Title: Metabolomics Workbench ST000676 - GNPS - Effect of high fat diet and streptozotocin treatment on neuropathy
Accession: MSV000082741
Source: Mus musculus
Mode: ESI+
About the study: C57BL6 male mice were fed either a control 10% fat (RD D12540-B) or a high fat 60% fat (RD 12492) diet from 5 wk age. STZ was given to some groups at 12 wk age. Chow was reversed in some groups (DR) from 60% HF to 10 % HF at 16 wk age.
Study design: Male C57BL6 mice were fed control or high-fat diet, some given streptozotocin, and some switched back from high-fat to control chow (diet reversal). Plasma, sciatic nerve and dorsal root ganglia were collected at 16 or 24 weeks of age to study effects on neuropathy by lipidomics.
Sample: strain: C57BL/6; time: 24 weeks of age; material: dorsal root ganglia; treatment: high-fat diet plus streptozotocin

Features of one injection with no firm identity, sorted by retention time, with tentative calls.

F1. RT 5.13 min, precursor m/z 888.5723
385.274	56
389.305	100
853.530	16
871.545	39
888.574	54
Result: Best ion formula, uncertain: C50H83NO10P+.
Assigned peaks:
  389.305 C25H41O3+
  871.545 C50H80O10P+ (NH3 lost)
  888.574 C50H83NO10P+ precursor

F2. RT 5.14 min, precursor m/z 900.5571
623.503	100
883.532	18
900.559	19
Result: Ion C47H83NO13P+, likely [M+NH4]+ of C47H79O13P; structure open.
Assigned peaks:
  883.532 C47H80O13P+ (NH3 lost)
  900.559 C47H83NO13P+ precursor

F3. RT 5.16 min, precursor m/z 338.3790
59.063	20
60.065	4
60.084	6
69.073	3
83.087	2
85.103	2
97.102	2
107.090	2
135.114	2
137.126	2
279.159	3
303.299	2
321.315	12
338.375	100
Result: Fragments with one fitting formula: 97.102 C7H13+.

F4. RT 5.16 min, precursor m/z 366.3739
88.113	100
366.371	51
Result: Ion formula C24H48NO+; adduct and structure open. A better scan would help confirm this.

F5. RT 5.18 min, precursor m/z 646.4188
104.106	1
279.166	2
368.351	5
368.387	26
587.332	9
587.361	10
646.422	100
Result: Tentatively the lipid LPC 24:0 (C32H66NO7P, [M+K]+). Another ion of the same compound would help confirm this.
Assigned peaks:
  104.106 C5H14NO+
  368.351 C23H46NO2+
  368.387 C24H50NO+
  646.422 C32H66KNO7P+ precursor

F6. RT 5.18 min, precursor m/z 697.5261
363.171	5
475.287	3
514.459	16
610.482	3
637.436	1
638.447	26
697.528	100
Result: Ion formula C37H75N2NaO6P+; adduct and structure open.

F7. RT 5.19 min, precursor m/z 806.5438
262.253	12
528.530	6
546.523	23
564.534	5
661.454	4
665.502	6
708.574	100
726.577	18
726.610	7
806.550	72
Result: Ion formula C42H80NO11S+; adduct and structure open. A better scan would help confirm this.

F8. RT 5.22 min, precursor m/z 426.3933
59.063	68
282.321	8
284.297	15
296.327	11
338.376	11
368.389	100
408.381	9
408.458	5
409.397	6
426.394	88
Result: Ion formula C26H52NO3+; adduct and structure open. A better scan would help confirm this.
Assigned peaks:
  284.297 C18H38NO+
  368.389 C24H50NO+ (C2H2O2 lost)
  426.394 C26H52NO3+ precursor

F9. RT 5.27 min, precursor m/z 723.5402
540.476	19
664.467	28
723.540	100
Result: Tentatively the lipid SM 34:2;O2 (C39H77N2O6P, [M+Na]+).
Assigned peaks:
  664.467 C36H68NNaO6P+ (C3H9N lost)
  723.540 C39H77N2NaO6P+ precursor

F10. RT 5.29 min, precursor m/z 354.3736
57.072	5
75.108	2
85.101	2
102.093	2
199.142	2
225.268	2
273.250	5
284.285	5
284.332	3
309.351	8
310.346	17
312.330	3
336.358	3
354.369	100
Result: Fragments with one fitting formula: 85.101 C6H13+. Formula candidates: C23H48NO+ (score 0.46, explains 33%).

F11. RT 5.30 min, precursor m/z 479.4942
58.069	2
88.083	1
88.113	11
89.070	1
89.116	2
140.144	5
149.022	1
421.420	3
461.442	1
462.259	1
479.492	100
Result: Fragments with one fitting formula: 140.144 C9H18N+, 88.113 C5H14N+. Formula candidates: C31H63N2O+ (score 0.33, explains 44%).

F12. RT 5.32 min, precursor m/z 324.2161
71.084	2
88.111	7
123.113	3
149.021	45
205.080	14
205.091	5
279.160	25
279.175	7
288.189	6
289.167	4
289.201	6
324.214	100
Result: Ion formula C18H30NO4+; adduct and structure open. A better scan would help confirm this.

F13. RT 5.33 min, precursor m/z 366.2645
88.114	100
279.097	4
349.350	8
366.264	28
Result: Best ion formula, uncertain: C21H36NO4+. A better scan would help confirm this. Much of the strong signal is not assigned to this ion.

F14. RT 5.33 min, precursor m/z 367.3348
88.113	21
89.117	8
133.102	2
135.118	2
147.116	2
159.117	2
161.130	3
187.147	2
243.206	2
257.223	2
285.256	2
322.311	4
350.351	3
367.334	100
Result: Best ion formula, uncertain: C27H43+. Another ion of the same compound would help confirm this.

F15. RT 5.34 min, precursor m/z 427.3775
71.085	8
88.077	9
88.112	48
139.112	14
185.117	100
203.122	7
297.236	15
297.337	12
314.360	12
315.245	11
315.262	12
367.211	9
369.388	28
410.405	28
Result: Ion C26H51O4+, likely [M+H]+ of C26H50O4; structure open.

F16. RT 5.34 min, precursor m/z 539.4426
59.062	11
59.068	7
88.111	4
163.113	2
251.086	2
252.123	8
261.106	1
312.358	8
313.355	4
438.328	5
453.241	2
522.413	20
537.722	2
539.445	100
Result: Best ion formula, uncertain: C31H59N2O5+. Another ion of the same compound would help confirm this.

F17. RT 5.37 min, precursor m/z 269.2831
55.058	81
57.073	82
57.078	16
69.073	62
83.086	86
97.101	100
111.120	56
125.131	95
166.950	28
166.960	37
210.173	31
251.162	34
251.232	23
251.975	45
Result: Best ion formula, uncertain: C18H37O+. A better scan would help confirm this.

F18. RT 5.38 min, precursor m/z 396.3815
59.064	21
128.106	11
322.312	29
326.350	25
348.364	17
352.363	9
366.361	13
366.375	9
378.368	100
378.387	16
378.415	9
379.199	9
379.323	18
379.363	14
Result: Best ion formula, uncertain: C25H50NO2+.

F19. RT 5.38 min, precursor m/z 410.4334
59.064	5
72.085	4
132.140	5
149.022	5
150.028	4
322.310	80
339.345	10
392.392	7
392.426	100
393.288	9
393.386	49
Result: Best ion formula, uncertain: C27H56NO+. A better scan would help confirm this.

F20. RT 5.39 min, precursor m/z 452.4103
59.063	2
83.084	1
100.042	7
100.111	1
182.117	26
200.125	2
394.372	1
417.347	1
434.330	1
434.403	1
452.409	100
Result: Formula candidates: C28H54NO3+ (score 0.50, explains 31%). If right, neutral C28H53NO3, [M+H]+.

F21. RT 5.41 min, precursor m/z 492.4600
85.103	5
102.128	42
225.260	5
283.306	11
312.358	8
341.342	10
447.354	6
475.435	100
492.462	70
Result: Best ion formula, uncertain: C28H62NO5+.
Assigned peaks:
  475.435 C28H59O5+ (NH3 lost)
  492.462 C28H62NO5+ precursor

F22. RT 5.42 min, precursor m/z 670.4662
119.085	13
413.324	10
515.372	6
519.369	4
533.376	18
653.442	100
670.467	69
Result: Ion C40H64NO7+, likely [M+NH4]+ of C40H60O7; structure open.
Assigned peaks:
  119.085 C9H11+
  413.324 C24H45O5+
  515.372 C32H51O5+
  519.369 C31H51O6+
  653.442 C40H61O7+ (NH3 lost)
  670.467 C40H64NO7+ precursor
Ranked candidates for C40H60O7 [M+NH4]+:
  CCCCCCCCCCCCCCCCCC(=O)OCC(O)C1OC(c2ccc(C)cc2)OC2COC(c3ccc(C)cc3)OC21 (0.30)
  CCCCCCCCCCCCCCCCCC(=O)OCC(O)C1OC(c2ccc(C)c(C)c2)OC2COC(c3ccccc3)OC21 (in silico) (0.03)
  CCCCCCCCCCCCCCCC(=O)OCC(O)C1OC(c2ccc(CC)cc2)OC2COC(c3ccc(CC)cc3)OC21 (in silico) (0.03)
  none of these (0.64)

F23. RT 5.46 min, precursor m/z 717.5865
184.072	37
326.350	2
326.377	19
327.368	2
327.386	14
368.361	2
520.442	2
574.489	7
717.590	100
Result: Ion formula C40H82N2O6P+; adduct and structure open. A better scan would help confirm this.

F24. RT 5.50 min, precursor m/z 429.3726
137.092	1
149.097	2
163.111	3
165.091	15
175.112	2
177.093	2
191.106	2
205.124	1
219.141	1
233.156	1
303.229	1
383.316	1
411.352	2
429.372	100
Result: Ion formula C29H49O2+; adduct and structure open. Class: Prenol lipids. A better scan would help confirm this.
Assigned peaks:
  163.111 C11H15O+
  165.091 C10H13O2+
  175.112 C12H15O+
  191.106 C12H15O2+
  429.372 C29H49O2+ precursor
Ranked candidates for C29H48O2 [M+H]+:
  Cc1c(C)c2c(c(C)c1O)C=CC(C)(CCCC(C)CCCC(C)CCCC(C)C)O2 (0.24)
  C=C(C)C(CCC(C)CCCC(C)C)CCC1(C)CCc2c(C)c(O)c(C)c(C)c2O1 (0.04)
  none of these (0.72)

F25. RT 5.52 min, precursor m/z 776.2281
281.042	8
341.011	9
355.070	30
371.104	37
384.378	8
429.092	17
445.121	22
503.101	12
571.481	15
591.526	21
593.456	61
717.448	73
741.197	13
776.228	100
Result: Likely siloxane background ion. A better scan would help confirm this.

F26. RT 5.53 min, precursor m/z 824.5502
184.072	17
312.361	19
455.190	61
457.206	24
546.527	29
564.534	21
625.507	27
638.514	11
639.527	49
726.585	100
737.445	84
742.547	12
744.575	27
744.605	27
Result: Ion C42H82NO12S+, likely [M+H]+ of C42H81NO12S; structure open.
Assigned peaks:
  312.361 C21H46N+
  546.527 C36H68NO2+
  564.534 C36H70NO3+
  726.585 C42H80NO8+ (H2O4S lost)

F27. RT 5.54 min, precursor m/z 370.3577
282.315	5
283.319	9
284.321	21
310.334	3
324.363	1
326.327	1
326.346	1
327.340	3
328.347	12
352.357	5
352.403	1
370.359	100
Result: Best ion formula, uncertain: C23H46NO2+. What was isolated is the M+2 isotope of that ion.

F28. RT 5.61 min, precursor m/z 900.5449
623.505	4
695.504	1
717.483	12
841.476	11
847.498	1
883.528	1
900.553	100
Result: Probably PC 44:12, C52H80NO8P, as [M+Na]+.
Assigned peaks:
  841.476 C49H71NaO8P+ (C3H9N lost)
  883.528 C52H77NaO8P+ (NH3 lost)
  900.553 C52H80NNaO8P+ precursor

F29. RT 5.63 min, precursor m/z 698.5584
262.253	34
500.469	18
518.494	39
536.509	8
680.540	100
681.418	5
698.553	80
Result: Best ion formula, uncertain: C40H76NO8+. A better scan would help confirm this.
